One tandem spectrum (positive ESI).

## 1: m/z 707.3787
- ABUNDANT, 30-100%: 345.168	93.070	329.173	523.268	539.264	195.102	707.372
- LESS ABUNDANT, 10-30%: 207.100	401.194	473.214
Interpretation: Low-mass fragments fit 93.070 C7H9+. RT = 7.4 min

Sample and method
Organism or sample type: Euphorbiaceae
Mass spectrometer: Q-Exactive Plus
Preparation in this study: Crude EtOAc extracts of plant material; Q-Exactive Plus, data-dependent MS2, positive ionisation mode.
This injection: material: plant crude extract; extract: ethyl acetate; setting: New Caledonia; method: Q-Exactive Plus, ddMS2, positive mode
Project: New Caledonian Euphorbiaceae part1
Keywords: euphorbiaceae, new-caledonia
